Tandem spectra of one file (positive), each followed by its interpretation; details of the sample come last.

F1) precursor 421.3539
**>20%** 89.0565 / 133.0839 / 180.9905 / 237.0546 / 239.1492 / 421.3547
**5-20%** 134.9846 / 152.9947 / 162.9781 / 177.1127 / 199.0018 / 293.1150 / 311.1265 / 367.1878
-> C23H49O6+; most likely C23H48O6 as [M+H]+. No structure assigned. Much of the strong signal is not assigned to this ion. RT 4.9 min.

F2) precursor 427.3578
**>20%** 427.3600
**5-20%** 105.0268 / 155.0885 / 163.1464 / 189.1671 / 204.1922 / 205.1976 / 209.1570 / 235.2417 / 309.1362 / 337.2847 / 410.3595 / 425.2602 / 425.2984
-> Ion formula C29H47O2+; adduct and structure open. This scan alone may not settle the call. RT 5.7 min.

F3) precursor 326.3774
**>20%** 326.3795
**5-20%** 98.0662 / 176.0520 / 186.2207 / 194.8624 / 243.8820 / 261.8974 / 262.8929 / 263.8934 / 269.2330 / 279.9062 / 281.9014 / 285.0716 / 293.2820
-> Ion formula C22H48N+; adduct and structure open. This scan alone may not settle the call. RT 5.6 min.

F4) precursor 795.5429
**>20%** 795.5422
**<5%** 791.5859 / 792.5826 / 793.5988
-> Ion formula probably C39H80NaO14+. This ion alone may not settle the call. RT 4.8 min.

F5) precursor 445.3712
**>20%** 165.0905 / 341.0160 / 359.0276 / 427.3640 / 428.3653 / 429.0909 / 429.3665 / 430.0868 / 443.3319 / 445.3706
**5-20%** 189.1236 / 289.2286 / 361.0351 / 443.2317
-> Ion formula C29H49O3+; adduct and structure open. This scan alone may not settle the call. RT 5.7 min.

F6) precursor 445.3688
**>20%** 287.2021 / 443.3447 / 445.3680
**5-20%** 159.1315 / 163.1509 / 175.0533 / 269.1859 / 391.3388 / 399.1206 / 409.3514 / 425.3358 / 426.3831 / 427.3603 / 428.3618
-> Ion formula C29H49O3+; adduct and structure open. This scan alone may not settle the call. RT 5.7 min.

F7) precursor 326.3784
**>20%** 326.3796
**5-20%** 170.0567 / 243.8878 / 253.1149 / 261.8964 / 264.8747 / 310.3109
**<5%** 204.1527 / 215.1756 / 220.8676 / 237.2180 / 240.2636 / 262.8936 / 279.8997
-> Ion formula C22H48N+; adduct and structure open. This scan alone may not settle the call. RT 5.6 min.

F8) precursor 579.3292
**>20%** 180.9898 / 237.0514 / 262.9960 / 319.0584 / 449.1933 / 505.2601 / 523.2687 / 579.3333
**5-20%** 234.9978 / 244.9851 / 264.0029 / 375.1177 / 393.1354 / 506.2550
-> Ion formula probably C28H52O10P+. RT 5.3 min.

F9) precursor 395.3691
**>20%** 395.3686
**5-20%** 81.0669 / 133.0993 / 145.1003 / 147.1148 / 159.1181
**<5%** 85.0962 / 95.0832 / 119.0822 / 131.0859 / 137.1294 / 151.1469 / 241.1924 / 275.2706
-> Ion formula probably C29H47+. RT 5.2 min.

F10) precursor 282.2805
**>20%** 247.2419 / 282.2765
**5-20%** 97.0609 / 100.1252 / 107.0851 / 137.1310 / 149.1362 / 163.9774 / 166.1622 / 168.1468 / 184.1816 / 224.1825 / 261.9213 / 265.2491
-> Ion formula probably C18H36NO+. RT 5.2 min.

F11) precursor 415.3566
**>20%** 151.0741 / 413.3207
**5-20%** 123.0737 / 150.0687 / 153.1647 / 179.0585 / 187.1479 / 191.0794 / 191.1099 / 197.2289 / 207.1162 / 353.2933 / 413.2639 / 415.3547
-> Ion formula probably C28H47O2+. Estimated probability 0.55. RT 5.6 min.
Peak formulas, by exact mass: 415.3547 C28H47O2+ precursor | 187.1479 C14H19+ | 153.1647 C11H21+ | 151.0741 C9H11O2+
Possible structures for C28H46O2 [M+H]+ (probability): CC(C)=CCCC(C)CCCC(C)CCCC1(C)CCc2cc(O)c(C)c(C)c2O1 13% | CC(=CCCC1(C)CCc2cc(O)c(C)c(C)c2O1)CCCC(C)CCCC(C)C 8% | CC(=CCCC(C)CCCC1(C)CCc2cc(O)c(C)c(C)c2O1)CCCC(C)C 8% | CC(=CCCC(C)CCCC1(C)CCc2c(C)c(O)cc(C)c2O1)CCCC(C)C 7% | CC(C)=CCCC(C)CCCC(C)CCCC1(C)CCc2c(C)c(O)cc(C)c2O1 7% | not listed 57%

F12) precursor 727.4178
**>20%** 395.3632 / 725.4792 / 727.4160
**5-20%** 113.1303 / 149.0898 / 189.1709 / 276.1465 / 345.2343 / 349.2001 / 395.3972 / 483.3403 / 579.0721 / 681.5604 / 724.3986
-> Fragments with one fitting formula: 149.0898 C5H13N2O3+, 113.1303 C8H17+. No confident formula. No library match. RT 5.2 min.

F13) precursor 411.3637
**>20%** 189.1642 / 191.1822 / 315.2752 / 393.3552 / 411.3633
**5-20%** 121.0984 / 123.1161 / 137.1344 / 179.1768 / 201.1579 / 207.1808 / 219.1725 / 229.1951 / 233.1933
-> Ion formula probably C29H47O+. RT 5.3 min.

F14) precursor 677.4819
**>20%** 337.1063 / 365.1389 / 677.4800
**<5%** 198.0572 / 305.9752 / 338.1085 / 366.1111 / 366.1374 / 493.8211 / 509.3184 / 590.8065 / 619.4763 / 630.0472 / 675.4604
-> C34H70NaO11+; most likely C34H70O11 as [M+Na]+. No structure assigned. This ion alone may not settle the call. Estimated probability 0.79. RT 5.0 min.
Peak formulas, by exact mass: 677.4800 C34H70NaO11+ precursor | 619.4763 C34H67O9+ (loss of H3NaO2)

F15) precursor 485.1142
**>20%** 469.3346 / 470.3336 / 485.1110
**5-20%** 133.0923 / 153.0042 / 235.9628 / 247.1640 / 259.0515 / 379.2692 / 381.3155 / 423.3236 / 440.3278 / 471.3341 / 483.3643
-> Ion formula probably C23H21F3N2NaO3S+. This ion alone may not settle the call. RT 5.1 min.

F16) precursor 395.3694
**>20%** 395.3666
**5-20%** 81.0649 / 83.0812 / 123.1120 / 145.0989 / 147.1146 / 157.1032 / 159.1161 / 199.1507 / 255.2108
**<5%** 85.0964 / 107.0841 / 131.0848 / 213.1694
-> Ion formula probably C29H47+. This scan alone may not settle the call. RT 5.1 min.

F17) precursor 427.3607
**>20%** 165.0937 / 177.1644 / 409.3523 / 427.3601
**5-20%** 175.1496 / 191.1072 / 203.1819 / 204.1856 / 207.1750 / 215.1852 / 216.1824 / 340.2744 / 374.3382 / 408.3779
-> Ion formula probably C29H47O2+. This scan alone may not settle the call. RT 5.4 min.

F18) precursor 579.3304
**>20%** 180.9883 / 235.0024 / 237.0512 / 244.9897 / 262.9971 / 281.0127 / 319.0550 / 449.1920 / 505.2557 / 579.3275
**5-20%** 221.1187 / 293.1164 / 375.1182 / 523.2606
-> Ion formula probably C28H52O10P+. This ion alone may not settle the call. Estimated probability 0.76. RT 5.3 min.
Peak formulas, by exact mass: 579.3275 C28H52O10P+ precursor | 523.2606 C24H44O10P+ (loss of C4H8) | 505.2557 C24H42O9P+ (loss of C4H10O) | 449.1920 C20H34O9P+ | 180.9883 C4H6O6P+

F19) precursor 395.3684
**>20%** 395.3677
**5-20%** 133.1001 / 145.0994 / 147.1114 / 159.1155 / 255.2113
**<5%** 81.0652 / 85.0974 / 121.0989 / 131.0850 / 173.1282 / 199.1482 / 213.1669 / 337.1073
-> Ion formula probably C29H47+. Estimated probability 0.80. RT 5.2 min.
Peak formulas, by exact mass: 395.3677 C29H47+ precursor | 255.2113 C19H27+ | 199.1482 C15H19+ | 159.1155 C12H15+ | 145.0994 C11H13+ | 133.1001 C10H13+ | 131.0850 C10H11+

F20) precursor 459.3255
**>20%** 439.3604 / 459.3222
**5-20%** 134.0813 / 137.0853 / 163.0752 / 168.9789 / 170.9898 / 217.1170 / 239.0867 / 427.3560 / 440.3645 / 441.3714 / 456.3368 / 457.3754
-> Ion formula probably C30H44NaO2+. This ion alone may not settle the call. RT 5.7 min.

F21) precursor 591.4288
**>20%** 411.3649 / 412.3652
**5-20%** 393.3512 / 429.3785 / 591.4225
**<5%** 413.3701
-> C35H59O7+; most likely C35H58O7 as [M+H]+. No structure assigned. RT 5.2 min.

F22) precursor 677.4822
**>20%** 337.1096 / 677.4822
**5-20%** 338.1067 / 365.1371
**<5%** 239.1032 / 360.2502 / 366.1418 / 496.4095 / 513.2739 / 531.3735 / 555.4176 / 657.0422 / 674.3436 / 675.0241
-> Ion formula probably C34H70NaO11+. This ion alone may not settle the call. RT 5.0 min.

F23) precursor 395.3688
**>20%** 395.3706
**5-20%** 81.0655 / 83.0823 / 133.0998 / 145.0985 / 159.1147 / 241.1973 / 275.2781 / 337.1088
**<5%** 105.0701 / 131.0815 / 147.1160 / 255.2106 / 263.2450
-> Fragments with one fitting formula: 105.0701 C8H9+. No confident formula. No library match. RT 5.2 min.

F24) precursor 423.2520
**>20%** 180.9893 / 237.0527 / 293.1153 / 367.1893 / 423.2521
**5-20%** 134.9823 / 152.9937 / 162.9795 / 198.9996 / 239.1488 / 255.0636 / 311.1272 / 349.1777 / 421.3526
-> Likely dibutyl 2-dibutoxyphosphorylbutanedioate, CCCCOC(=O)CC(C(=O)OCCCC)P(=O)(OCCCC)OCCCC (C20H39O7P, [M+H]+). Estimated probability 0.76. RT 4.9 min.
Peak formulas, by exact mass: 423.2521 C20H40O7P+ precursor | 367.1893 C16H32O7P+ (loss of C4H8) | 349.1777 C16H30O6P+ (loss of C4H10O) | 311.1272 C12H24O7P+ | 293.1153 C12H22O6P+ | 255.0636 C8H16O7P+ | 237.0527 C8H14O6P+ | 180.9893 C4H6O6P+ | 162.9795 C4H4O5P+ | 152.9937 C3H6O5P+ | 134.9823 C3H4O4P+
Possible structures for C20H39O7P [M+H]+ (probability): dibutyl 2-dibutoxyphosphorylbutanedioate, CCCCOC(=O)CC(C(=O)OCCCC)P(=O)(OCCCC)OCCCC 76% | not listed 24%

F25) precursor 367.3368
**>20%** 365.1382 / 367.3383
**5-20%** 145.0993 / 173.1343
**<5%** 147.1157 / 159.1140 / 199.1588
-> Ion formula probably C27H43+. This scan alone may not settle the call. Much of the strong signal is not assigned to this ion. RT 5.7 min.

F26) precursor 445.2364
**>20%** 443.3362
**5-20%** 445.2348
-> Ion formula C20H39NaO7P+; adduct and structure open. This ion alone may not settle the call. Much of the strong signal is not assigned to this ion. RT 5.0 min.

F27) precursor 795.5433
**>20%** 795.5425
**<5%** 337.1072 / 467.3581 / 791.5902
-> Ion formula probably C39H80NaO14+. This ion alone may not settle the call. RT 4.8 min.

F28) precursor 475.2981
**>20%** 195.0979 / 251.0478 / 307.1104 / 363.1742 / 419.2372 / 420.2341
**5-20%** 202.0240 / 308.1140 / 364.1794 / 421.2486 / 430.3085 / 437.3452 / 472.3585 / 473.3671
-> Ion formula C28H44O4P+; adduct and structure open. This scan alone may not settle the call. RT 5.5 min.

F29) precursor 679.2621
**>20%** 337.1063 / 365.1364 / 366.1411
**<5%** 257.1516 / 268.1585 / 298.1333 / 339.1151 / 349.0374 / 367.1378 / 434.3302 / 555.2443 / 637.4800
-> Formula candidates: C33H43O15+ (80% of fragment height). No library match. RT 5.5 min.

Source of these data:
Organism: Homo sapiens
Instrument: maXis
Clinical group: healthy
Material: feces
Project: DrugMetabolism
MassIVE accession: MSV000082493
